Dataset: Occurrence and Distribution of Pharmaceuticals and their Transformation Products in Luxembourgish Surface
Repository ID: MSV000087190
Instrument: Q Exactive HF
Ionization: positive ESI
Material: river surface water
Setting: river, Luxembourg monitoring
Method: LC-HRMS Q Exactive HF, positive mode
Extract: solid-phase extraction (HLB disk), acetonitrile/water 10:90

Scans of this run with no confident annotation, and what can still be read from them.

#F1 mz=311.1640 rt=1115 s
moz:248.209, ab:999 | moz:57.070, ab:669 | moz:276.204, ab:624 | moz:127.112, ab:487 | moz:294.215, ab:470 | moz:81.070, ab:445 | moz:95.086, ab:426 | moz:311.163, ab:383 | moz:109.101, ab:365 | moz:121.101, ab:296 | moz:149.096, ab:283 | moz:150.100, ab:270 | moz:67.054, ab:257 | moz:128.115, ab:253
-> The ion is C20H23O3+. A better scan would help confirm this.
Annotated peaks: 57.070 C4H9+ | 67.054 C5H7+ | 81.070 C6H9+ | 95.086 C7H11+ | 109.101 C8H13+ | 121.101 C9H13+ | 127.112 C8H15O+ | 149.096 C10H13O+ | 311.163 C20H23O3+ (precursor)

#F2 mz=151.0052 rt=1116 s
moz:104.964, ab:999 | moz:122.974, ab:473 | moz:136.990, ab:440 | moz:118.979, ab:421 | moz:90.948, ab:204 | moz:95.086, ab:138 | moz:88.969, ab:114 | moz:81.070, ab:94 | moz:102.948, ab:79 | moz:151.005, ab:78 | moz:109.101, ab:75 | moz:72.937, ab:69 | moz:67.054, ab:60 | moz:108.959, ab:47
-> Reads as inorganic or metal-containing ion.

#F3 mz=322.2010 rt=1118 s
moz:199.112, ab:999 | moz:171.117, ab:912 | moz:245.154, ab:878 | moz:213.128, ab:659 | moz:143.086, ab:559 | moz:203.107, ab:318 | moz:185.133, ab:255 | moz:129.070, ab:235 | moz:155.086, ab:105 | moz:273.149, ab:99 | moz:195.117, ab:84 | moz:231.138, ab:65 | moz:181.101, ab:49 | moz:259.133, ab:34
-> Ion C18H28NO4+, likely [M+NH4]+ of C18H24O4; structure open.
Annotated peaks: 129.070 C10H9+ | 143.086 C11H11+ | 155.086 C12H11+ | 171.117 C13H15+ | 185.133 C14H17+ | 195.117 C15H15+ | 203.107 C13H15O2+ | 213.128 C15H17O+ | 231.138 C15H19O2+ (loss of C3H9NO2) | 245.154 C16H21O2+ (loss of C2H7NO2) | 273.149 C17H21O3+ (loss of CH7NO)
